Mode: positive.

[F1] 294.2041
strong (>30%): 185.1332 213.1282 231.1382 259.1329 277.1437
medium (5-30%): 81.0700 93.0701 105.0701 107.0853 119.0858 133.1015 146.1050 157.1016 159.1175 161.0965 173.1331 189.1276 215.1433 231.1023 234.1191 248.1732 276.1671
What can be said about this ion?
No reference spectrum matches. No confident formula. By mass alone: 93.0701 C7H9+, 81.0700 C6H9+. RT = 8.0 min

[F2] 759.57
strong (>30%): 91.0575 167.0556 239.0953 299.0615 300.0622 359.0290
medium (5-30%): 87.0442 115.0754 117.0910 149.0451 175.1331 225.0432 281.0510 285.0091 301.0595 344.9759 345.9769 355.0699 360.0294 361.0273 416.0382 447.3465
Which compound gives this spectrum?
Likely siloxane background ion. RT = 11.8 min

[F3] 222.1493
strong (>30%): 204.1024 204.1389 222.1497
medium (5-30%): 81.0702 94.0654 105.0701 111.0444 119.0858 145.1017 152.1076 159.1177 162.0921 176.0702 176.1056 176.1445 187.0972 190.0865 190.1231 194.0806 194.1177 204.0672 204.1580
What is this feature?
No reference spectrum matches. No confident formula. By mass alone: 152.1076 C9H14NO+, 145.1017 C11H13+, 119.0858 C9H11+, 111.0444 C6H7O2+, 105.0701 C8H9+, 94.0654 C6H8N+, 81.0702 C6H9+. RT = 4.3 min

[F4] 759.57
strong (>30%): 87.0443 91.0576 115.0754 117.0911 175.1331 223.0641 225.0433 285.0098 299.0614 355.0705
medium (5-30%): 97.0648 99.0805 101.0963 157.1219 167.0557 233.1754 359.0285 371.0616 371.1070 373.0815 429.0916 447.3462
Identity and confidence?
Likely siloxane background ion. RT = 13.0 min

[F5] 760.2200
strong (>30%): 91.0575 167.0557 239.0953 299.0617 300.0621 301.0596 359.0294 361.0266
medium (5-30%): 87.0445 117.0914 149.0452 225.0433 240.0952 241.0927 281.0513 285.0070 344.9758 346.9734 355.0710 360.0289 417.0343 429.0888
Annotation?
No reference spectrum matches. No confident formula. By mass alone: 149.0452 C5H9O5+, 117.0914 C6H13O2+, 87.0445 C4H7O2+. RT = 11.8 min

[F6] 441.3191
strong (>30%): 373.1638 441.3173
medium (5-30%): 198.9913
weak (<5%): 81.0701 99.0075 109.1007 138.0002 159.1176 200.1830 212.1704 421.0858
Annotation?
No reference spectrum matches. No confident formula. By mass alone: 159.1176 C12H15+, 99.0075 C4H3O3+, 81.0701 C6H9+. RT = 11.6 min

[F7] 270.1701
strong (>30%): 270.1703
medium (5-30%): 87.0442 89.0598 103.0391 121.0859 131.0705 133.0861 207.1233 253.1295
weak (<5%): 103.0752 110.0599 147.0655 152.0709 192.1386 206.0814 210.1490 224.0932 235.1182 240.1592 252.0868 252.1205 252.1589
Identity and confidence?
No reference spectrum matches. No confident formula. By mass alone: 152.0709 C8H10NO2+, 147.0655 C6H11O4+, 133.0861 C6H13O3+, 131.0705 C6H11O3+, 121.0859 C5H13O3+, 110.0599 C6H8NO+, 103.0752 C5H11O2+, 103.0391 C4H7O3+, 89.0598 C4H9O2+, 87.0442 C4H7O2+. RT = 2.5 min

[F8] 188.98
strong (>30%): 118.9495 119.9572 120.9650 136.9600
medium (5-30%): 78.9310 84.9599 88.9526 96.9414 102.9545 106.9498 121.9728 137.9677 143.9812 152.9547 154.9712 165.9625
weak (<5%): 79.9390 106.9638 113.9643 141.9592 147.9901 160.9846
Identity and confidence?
Likely inorganic or metal-containing ion. RT = 13.1 min

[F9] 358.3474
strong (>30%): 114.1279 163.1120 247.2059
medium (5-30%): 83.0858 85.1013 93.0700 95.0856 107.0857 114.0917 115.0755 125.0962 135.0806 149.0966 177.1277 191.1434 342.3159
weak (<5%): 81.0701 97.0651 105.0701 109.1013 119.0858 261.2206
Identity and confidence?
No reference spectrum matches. No confident formula. By mass alone: 149.0966 C10H13O+, 135.0806 C9H11O+, 125.0962 C8H13O+, 115.0755 C6H11O2+, 114.1279 C7H16N+, 114.0917 C6H12NO+, 107.0857 C8H11+, 95.0856 C7H11+, 93.0700 C7H9+, 85.1013 C6H13+, 83.0858 C6H11+. RT = 9.9 min

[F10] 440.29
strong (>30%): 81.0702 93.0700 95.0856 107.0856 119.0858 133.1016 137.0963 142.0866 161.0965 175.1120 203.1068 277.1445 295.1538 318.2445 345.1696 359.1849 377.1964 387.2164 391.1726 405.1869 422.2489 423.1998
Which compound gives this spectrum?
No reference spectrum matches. No confident formula. By mass alone: 142.0866 C7H12NO2+, 137.0963 C9H13O+, 133.1016 C10H13+, 119.0858 C9H11+, 107.0856 C8H11+, 95.0856 C7H11+, 93.0700 C7H9+, 81.0702 C6H9+. RT = 8.3 min

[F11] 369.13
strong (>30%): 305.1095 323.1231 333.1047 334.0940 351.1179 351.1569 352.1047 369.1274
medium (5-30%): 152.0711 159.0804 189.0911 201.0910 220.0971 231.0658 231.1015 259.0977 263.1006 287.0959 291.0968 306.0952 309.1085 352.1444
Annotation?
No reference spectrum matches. No confident formula. By mass alone: 152.0711 C8H10NO2+. RT = 2.3 min

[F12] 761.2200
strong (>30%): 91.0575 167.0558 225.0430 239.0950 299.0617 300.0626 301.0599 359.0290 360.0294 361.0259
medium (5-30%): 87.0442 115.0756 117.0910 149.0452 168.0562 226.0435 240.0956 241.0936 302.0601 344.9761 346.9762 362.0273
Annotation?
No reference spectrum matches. No confident formula. By mass alone: 117.0910 C6H13O2+, 115.0756 C6H11O2+, 87.0442 C4H7O2+. RT = 11.7 min

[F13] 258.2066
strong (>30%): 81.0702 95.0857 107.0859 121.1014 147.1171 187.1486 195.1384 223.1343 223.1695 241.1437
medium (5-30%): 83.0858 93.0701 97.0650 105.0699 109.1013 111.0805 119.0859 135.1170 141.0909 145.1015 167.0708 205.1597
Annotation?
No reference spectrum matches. No confident formula. By mass alone: 141.0909 C8H13O2+, 111.0805 C7H11O+, 109.1013 C8H13+, 97.0650 C6H9O+, 95.0857 C7H11+, 83.0858 C6H11+, 81.0702 C6H9+. RT = 7.0 min

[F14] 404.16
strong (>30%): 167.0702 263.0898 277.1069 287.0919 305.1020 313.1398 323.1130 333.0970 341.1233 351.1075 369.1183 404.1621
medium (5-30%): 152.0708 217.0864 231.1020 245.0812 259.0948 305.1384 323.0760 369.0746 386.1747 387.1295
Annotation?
Likely metal adduct ion. RT = 2.9 min

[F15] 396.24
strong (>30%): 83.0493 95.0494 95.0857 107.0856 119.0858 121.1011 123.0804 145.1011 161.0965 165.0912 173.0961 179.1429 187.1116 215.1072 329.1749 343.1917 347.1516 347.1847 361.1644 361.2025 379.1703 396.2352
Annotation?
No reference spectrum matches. No confident formula. By mass alone: 145.1011 C11H13+, 123.0804 C8H11O+, 121.1011 C9H13+, 119.0858 C9H11+, 107.0856 C8H11+, 95.0857 C7H11+, 95.0494 C6H7O+, 83.0493 C5H7O+. RT = 8.2 min

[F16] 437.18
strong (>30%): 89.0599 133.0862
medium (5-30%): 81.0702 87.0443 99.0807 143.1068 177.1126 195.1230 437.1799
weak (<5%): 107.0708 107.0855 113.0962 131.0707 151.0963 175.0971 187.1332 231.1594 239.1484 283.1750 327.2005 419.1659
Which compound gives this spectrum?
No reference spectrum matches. No confident formula. By mass alone: 143.1068 C8H15O2+, 133.0862 C6H13O3+, 99.0807 C6H11O+, 89.0599 C4H9O2+, 87.0443 C4H7O2+, 81.0702 C6H9+. RT = 6.0 min

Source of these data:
Source given for the study: environmental samples
Instrument: Q Exactive
Preparation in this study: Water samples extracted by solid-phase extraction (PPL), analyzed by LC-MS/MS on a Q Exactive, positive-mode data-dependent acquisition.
Extract: solid-phase extraction (PPL)
Material: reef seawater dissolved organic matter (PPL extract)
Setting: coral reef, Moorea
Dataset: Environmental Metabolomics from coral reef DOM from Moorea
